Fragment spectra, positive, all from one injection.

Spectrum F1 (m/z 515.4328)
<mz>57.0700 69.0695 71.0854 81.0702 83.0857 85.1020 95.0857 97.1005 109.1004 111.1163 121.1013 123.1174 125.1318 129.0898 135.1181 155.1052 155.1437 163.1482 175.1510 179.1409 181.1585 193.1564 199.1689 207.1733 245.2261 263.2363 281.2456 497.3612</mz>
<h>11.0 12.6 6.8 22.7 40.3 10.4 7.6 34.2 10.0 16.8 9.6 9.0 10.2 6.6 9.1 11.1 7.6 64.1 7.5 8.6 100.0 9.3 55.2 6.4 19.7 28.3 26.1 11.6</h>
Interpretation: Ion formula probably C30H59O6+.
Peaks: 57.0700 = C4H9+; 69.0695 = C5H9+; 71.0854 = C5H11+; 81.0702 = C6H9+; 83.0857 = C6H11+; 85.1020 = C6H13+; 95.0857 = C7H11+; 97.1005 = C7H13+; 109.1004 = C8H13+; 111.1163 = C8H15+; 121.1013 = C9H13+; 123.1174 = C9H15+; 125.1318 = C9H17+; 129.0898 = C7H13O2+; 155.1437 = C10H19O+; 163.1482 = C12H19+; 181.1585 = C12H21O+; 199.1689 = C12H23O2+; 207.1733 = C14H23O+; 245.2261 = C18H29+; 263.2363 = C18H31O+

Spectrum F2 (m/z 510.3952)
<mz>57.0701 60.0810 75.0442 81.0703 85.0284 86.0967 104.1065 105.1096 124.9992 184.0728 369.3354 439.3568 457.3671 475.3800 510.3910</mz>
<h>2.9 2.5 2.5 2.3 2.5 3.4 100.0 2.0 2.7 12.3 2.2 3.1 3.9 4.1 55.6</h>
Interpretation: Ion C26H57NO6P+, likely [M+H]+ of C26H56NO6P; structure open. Class: Glycerophospholipids.
Peaks: 104.1065 = C5H14NO+; 184.0728 = C5H15NO4P+; 510.3910 = precursor

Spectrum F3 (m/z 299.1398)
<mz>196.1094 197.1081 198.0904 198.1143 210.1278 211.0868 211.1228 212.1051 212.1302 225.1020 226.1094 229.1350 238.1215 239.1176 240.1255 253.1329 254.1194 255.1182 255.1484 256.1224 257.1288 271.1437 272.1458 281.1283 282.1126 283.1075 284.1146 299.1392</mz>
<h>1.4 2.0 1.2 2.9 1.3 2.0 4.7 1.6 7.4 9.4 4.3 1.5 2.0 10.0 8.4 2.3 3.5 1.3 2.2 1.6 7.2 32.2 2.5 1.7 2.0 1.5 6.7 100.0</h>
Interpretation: Ion formula probably C17H19N2O3+. This spectrum alone may not be enough to confirm it.
Peaks: 210.1278 = C15H16N+; 211.0868 = C13H11N2O+; 211.1228 = C14H15N2+; 212.1302 = C14H16N2+•; 225.1020 = C14H13N2O+; 226.1094 = C14H14N2O+•; 238.1215 = C16H16NO+; 239.1176 = C15H15N2O+; 240.1255 = C15H16N2O+•; 253.1329 = C16H17N2O+; 255.1484 = C16H19N2O+; 257.1288 = C15H17N2O2+; 271.1437 = C16H19N2O2+; 281.1283 = C17H17N2O2+; 282.1126 = C17H16NO3+; 283.1075 = C16H15N2O3+; 284.1146 = C16H16N2O3+•; 299.1392 = precursor

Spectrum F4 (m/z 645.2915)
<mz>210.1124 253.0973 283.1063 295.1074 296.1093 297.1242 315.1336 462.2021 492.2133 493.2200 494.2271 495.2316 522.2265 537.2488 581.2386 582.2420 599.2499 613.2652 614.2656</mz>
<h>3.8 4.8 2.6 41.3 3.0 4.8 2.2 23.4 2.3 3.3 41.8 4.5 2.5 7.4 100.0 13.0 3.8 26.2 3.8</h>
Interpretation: Ion formula probably C35H41N4O8+. Class: Tetrapyrroles and derivatives.
Peaks: 253.0973 = C15H13N2O2+; 295.1074 = C17H15N2O3+; 297.1242 = C17H17N2O3+; 462.2021 = C26H28N3O5+; 494.2271 = C27H32N3O6+; 581.2386 = C33H33N4O6+; 613.2652 = C34H37N4O7+

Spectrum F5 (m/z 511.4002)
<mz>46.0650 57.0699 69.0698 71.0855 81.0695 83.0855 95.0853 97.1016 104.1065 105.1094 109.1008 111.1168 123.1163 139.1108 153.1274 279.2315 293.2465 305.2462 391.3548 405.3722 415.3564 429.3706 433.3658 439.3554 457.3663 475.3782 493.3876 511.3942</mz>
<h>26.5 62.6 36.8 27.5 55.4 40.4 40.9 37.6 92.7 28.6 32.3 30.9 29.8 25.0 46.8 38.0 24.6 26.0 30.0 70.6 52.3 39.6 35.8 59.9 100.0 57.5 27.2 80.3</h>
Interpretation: Mass differences fit H2O to 493.3876, 2 H2O to 475.3782, 3 H2O to 457.3663. Fragments with one fitting formula: 153.1274 C10H17O+, 123.1163 C9H15+, 111.1168 C8H15+, 109.1008 C8H13+, 104.1065 C5H14NO+, 97.1016 C7H13+, 95.0853 C7H11+, 83.0855 C6H11+, 81.0695 C6H9+, 71.0855 C5H11+, 69.0698 C5H9+, 57.0699 C4H9+, 46.0650 C2H8N+. Possible markers: 104.1065 (choline). No confident formula. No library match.

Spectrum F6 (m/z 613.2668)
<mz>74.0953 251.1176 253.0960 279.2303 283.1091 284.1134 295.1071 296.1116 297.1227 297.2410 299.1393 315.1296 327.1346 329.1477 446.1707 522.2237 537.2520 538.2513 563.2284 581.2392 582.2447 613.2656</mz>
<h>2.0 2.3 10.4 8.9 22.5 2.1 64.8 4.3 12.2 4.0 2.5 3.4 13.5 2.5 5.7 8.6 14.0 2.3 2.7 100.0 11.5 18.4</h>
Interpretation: Ion C34H37N4O7+, likely [M+H]+ of C34H36N4O7; structure open.
Peaks: 253.0960 = C15H13N2O2+; 283.1091 = C19H13N3+•; 295.1071 = C17H15N2O3+; 297.1227 = C17H17N2O3+; 327.1346 = C18H19N2O4+; 446.1707 = C25H24N3O5+; 522.2237 = C28H32N3O7+; 581.2392 = C33H33N4O6+; 613.2656 = precursor

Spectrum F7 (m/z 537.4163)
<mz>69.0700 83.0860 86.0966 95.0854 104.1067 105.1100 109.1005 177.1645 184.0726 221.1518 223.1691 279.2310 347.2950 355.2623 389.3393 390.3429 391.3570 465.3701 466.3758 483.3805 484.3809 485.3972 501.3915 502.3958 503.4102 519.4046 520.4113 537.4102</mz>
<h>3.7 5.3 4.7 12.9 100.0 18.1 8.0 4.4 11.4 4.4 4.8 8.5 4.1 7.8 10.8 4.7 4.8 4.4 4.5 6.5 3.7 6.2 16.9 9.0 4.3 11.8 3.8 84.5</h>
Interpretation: Mass differences fit H2O to 519.4046. Fragments with one fitting formula: 109.1005 C8H13+, 104.1067 C5H14NO+, 95.0854 C7H11+, 83.0860 C6H11+. Possible markers: 104.1067 (choline). No confident formula. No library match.

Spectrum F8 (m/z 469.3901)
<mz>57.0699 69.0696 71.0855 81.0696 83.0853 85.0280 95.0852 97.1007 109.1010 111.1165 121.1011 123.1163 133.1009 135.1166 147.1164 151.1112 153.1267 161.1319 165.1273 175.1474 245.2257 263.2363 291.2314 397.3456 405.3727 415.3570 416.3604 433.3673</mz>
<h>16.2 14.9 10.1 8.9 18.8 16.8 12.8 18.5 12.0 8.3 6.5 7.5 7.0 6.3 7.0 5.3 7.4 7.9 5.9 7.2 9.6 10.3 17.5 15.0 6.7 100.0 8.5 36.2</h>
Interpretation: Ion formula probably C28H53O5+. This scan alone may not settle the call.
Peaks: 57.0699 = C4H9+; 69.0696 = C5H9+; 71.0855 = C5H11+; 81.0696 = C6H9+; 83.0853 = C6H11+; 85.0280 = C4H5O2+; 95.0852 = C7H11+; 97.1007 = C7H13+; 109.1010 = C8H13+; 111.1165 = C8H15+; 121.1011 = C9H13+; 123.1163 = C9H15+; 133.1009 = C10H13+; 135.1166 = C10H15+; 147.1164 = C11H15+; 151.1112 = C10H15O+; 153.1267 = C10H17O+; 161.1319 = C12H17+; 165.1273 = C11H17O+; 175.1474 = C13H19+; 245.2257 = C18H29+; 263.2363 = C18H31O+; 397.3456 = C28H45O+; 405.3727 = C27H49O2+; 415.3570 = C28H47O2+; 433.3673 = C28H49O3+

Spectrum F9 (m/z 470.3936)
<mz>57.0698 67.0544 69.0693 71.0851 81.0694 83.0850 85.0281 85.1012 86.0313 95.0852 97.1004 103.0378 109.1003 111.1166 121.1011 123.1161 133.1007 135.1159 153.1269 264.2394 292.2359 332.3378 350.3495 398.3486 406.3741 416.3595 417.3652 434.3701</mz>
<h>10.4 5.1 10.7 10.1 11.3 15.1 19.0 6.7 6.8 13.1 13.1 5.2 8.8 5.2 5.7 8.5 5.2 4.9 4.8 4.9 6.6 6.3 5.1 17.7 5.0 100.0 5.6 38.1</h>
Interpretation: Mass differences fit 2 H2O to 434.3701, 3 H2O to 416.3595. Fragments with one fitting formula: 133.1007 C10H13+, 123.1161 C9H15+, 121.1011 C9H13+, 111.1166 C8H15+, 97.1004 C7H13+, 95.0852 C7H11+, 85.1012 C6H13+, 85.0281 C4H5O2+, 83.0850 C6H11+, 81.0694 C6H9+, 71.0851 C5H11+, 69.0693 C5H9+, 67.0544 C5H7+, 57.0698 C4H9+. No confident formula. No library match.

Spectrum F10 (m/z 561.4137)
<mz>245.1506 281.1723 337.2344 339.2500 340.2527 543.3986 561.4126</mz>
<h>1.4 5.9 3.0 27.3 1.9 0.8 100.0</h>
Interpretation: Ion formula probably C32H58NaO6+.
Peaks: 245.1506 = C14H22NaO2+; 281.1723 = C14H26NaO4+; 337.2344 = C18H34NaO4+; 339.2500 = C18H36NaO4+; 561.4126 = precursor

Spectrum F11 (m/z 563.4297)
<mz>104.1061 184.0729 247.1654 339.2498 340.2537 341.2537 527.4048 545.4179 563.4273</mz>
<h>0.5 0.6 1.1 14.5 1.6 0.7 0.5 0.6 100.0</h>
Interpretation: Ion formula probably C32H60NaO6+.
Peaks: 339.2498 = C18H36NaO4+; 545.4179 = C32H58NaO5+; 563.4273 = precursor

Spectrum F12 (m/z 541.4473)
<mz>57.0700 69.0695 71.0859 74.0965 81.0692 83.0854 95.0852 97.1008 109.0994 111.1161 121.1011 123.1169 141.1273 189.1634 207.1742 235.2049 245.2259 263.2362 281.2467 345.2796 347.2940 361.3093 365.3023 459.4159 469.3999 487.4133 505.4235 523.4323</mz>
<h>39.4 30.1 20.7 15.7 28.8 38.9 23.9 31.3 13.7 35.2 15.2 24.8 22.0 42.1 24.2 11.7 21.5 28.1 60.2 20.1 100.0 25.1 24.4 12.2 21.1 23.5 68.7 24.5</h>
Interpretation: Mass differences fit 2 H2O to 505.4235, 3 H2O to 487.4133. Fragments with one fitting formula: 141.1273 C9H17O+, 123.1169 C9H15+, 121.1011 C9H13+, 111.1161 C8H15+, 97.1008 C7H13+, 95.0852 C7H11+, 83.0854 C6H11+, 81.0692 C6H9+, 74.0965 C4H12N+, 71.0859 C5H11+, 69.0695 C5H9+, 57.0700 C4H9+. No confident formula. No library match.

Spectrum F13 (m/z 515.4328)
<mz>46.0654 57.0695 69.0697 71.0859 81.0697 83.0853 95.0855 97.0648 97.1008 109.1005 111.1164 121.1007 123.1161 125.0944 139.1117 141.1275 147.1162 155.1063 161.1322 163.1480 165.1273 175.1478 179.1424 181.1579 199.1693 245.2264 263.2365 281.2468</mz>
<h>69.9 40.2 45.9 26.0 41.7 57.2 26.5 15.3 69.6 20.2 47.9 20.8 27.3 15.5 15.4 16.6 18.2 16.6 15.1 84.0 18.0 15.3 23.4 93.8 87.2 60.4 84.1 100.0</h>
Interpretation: Ion formula probably C30H59O6+.
Peaks: 57.0695 = C4H9+; 69.0697 = C5H9+; 71.0859 = C5H11+; 81.0697 = C6H9+; 83.0853 = C6H11+; 95.0855 = C7H11+; 97.0648 = C6H9O+; 97.1008 = C7H13+; 109.1005 = C8H13+; 111.1164 = C8H15+; 121.1007 = C9H13+; 123.1161 = C9H15+; 139.1117 = C9H15O+; 141.1275 = C9H17O+; 147.1162 = C11H15+; 155.1063 = C9H15O2+; 161.1322 = C12H17+; 163.1480 = C12H19+; 165.1273 = C11H17O+; 175.1478 = C13H19+; 179.1424 = C12H19O+; 181.1579 = C12H21O+; 199.1693 = C12H23O2+; 245.2264 = C18H29+; 263.2365 = C18H31O+; 281.2468 = C18H33O2+

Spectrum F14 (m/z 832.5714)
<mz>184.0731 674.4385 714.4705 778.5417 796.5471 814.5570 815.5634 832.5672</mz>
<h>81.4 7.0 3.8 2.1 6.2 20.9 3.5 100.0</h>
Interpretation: Ion C44H83NO11P+, likely [M+H]+ of C44H82NO11P; structure open. Class: Glycerophospholipids.
Possible structures for C44H82NO11P [M+H]+ (probability): 0.16 p-isopgf2-pc, CCCCCCCCCCCCCCCC(=O)OCC(COP(=O)([O-])OCC[N+](C)(C)C)OC(=O)CCCC=CCC1C(O)CC(O)C1C=CC(O)CCCCC; 0.10 CCCCCCCCCCCCCCCC(=O)OC(COC(=O)CCCC=CCC1C(O)CC(O)C1C=CC(O)CCCCC)COP(=O)([O-])OCC[N+](C)(C)C; 0.74 something else
Peaks: 184.0731 = C5H15NO4P+; 674.4385 = C35H65NO9P+; 714.4705 = C38H69NO9P+; 796.5471 = C44H79NO9P+; 814.5570 = C44H81NO10P+; 832.5672 = precursor

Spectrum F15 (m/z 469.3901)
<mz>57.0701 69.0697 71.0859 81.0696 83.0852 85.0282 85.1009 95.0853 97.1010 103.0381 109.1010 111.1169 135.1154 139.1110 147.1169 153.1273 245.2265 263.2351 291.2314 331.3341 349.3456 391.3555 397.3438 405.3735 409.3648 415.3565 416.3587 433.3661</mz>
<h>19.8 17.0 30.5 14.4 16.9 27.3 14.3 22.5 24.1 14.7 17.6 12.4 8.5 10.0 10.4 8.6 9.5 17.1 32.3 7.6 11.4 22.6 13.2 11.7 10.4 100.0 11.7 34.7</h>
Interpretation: Mass differences fit 3 H2O to 415.3565, CH2O2 + H2O to 405.3735. Candidate ion formulas, none certain: C28H53O5+ 0.75. Top candidate: [M+H]+ of C28H52O5. Assuming C28H53O5+: main product ions: 433.3661 C28H49O3+, 415.3565 C28H47O2+, 405.3735 C27H49O2+, 391.3555 C26H47O2+, 349.3456 C24H45O+, 331.3341 C24H43+, 245.2265 C18H29+, 153.1273 C10H17O+, 147.1169 C11H15+, 139.1110 C9H15O+, 111.1169 C8H15+, 109.1010 C8H13+, 103.0381 C4H7O3+, 97.1010 C7H13+, 95.0853 C7H11+, 85.1009 C6H13+, 85.0282 C4H5O2+, 83.0852 C6H11+, 81.0696 C6H9+, 71.0859 C5H11+, 69.0697 C5H9+, 57.0701 C4H9+. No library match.

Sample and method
Organism or sample type: Homo sapiens
MS platform: 6545 Q-TOF LC/MS
Sample: dose: 40 uL injection
Study: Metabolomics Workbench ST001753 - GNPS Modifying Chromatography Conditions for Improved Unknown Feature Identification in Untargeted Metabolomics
